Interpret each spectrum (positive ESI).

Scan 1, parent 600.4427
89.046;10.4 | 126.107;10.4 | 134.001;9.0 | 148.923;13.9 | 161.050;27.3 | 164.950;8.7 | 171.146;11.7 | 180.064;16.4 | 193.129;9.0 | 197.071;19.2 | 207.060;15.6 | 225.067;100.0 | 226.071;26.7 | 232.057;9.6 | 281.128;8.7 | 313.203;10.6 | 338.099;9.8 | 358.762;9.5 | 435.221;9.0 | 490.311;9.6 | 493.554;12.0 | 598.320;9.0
Ion formula probably C33H62NO8+. This scan alone may not settle the call. Some main peaks are unassigned, so the spectrum may be mixed. RT = 614 s

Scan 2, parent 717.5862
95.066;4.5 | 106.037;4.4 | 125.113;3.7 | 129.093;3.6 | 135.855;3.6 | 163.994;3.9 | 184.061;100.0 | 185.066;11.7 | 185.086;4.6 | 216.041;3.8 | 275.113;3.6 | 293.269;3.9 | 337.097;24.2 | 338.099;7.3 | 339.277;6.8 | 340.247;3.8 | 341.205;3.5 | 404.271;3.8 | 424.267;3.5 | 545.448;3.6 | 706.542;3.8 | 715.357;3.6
Ion formula probably C40H82N2O6P+. This scan alone may not settle the call. RT = 494 s

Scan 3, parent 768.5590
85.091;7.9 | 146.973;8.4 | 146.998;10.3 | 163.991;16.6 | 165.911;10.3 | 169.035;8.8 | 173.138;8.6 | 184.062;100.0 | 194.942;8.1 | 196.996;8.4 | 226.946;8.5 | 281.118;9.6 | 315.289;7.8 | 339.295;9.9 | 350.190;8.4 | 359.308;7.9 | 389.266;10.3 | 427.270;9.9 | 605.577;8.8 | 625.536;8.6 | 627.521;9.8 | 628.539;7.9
Main product ions: 627.521 C37H71O7+, 427.270 C23H39O7+, 281.118 C18H17O3+, 169.035 C4H9O7+. Ion formula probably C43H78NO10+. RT = 617 s

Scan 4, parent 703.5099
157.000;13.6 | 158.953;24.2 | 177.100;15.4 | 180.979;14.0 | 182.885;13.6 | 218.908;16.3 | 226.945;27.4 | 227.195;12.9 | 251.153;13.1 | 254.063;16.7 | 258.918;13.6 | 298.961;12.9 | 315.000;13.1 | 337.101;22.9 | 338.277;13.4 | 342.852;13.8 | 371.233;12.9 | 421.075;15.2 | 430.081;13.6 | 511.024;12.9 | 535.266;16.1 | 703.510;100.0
Ion formula probably C40H72NaO8+. Another ion of the same compound would help confirm this. Some main peaks are unassigned, so the spectrum may be mixed. RT = 748 s

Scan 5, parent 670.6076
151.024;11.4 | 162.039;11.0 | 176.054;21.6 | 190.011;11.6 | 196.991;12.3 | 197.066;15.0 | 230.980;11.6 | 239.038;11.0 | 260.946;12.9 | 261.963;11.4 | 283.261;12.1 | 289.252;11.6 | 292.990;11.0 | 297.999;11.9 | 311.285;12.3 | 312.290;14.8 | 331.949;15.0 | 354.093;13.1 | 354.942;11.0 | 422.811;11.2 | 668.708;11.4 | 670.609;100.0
Ion formula probably C42H81NNaO3+. Another ion of the same compound would help confirm this. Some main peaks are unassigned, so the spectrum may be mixed. RT = 735 s

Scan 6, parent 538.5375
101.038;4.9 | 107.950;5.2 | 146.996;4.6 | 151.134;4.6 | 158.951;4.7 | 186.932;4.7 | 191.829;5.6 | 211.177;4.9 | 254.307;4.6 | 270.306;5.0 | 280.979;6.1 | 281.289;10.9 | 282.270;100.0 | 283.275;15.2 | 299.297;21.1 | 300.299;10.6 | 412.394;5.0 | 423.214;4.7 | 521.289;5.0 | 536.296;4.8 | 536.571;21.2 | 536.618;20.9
Ion formula probably C34H69N2O2+. The selected precursor is its M+1 isotope peak. RT = 630 s

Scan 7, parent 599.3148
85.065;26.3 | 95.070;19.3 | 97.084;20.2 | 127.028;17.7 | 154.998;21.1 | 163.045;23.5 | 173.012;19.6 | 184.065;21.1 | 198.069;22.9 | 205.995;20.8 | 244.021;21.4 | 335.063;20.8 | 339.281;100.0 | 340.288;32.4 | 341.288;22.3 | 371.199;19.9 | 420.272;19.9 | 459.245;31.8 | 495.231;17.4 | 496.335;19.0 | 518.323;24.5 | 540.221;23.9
Ion formula probably C27H52O12P+. This scan alone may not settle the call. RT = 405 s

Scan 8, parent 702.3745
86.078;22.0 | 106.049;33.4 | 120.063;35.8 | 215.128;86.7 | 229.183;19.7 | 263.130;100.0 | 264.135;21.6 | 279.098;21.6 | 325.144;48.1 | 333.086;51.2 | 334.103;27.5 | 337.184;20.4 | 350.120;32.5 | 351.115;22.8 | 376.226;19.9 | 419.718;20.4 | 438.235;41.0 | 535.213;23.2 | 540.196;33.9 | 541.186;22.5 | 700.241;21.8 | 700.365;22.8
Small ions: 106.049 C3H8NO3+. RT = 265 s

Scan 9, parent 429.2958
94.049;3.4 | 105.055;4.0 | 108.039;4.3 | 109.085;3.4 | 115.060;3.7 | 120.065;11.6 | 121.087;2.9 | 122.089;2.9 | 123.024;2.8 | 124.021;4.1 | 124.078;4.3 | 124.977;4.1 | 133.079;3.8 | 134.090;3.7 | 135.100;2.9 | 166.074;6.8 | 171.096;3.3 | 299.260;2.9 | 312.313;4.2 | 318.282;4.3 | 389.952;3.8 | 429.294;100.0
Small ions: 135.100 C6H15O3+, 120.065 C4H10NO3+, 105.055 C4H9O3+. RT = 512 s

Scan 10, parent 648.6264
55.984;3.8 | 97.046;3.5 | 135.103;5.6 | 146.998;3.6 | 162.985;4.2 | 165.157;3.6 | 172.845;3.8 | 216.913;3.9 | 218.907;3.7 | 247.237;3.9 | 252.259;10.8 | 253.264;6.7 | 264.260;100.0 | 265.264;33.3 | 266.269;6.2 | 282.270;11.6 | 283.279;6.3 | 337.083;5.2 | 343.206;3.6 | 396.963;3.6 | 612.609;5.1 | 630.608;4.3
Ion formula probably C42H82NO3+. This scan alone may not settle the call. Some main peaks are unassigned, so the spectrum may be mixed. RT = 743 s

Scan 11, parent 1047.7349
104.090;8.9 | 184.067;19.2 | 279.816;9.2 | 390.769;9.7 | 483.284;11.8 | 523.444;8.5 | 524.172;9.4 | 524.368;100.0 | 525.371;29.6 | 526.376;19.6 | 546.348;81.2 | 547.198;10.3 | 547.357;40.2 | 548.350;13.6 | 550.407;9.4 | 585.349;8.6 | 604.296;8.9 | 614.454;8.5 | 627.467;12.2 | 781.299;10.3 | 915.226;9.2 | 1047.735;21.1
Composition C52H109N2O14P2+; not identified further. This scan alone may not settle the call. Some main peaks are unassigned, so the spectrum may be mixed. RT = 448 s

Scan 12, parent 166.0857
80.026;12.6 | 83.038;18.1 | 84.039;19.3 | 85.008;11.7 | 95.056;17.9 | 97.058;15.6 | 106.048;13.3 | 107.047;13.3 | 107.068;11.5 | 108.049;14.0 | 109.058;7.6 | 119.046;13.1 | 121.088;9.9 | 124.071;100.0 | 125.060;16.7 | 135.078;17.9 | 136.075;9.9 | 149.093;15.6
Assigned ions: 136.075 C8H10NO+, 125.060 C7H9O2+. Composition C9H12NO2+; not identified further. Some main peaks are unassigned, so the spectrum may be mixed. RT = 679 s

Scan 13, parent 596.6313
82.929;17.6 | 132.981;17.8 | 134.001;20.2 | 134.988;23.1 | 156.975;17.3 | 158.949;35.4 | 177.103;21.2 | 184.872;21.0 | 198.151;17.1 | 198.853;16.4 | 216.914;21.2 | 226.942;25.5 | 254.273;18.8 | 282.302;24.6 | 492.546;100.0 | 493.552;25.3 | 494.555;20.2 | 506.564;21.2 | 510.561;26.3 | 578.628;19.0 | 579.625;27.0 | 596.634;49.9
Fragment formulas: 510.561 C34H72NO+, 506.564 C35H72N+. Ion formula probably C39H82NO2+. Some main peaks are unassigned, so the spectrum may be mixed. RT = 724 s

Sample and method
Organism: Homo sapiens
Mass spectrometer: maXis
Material: sputum
Method: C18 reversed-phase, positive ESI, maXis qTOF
Project: Cross Sectional CF Sputum Samples
Tags: cystic fibrosis, sputum
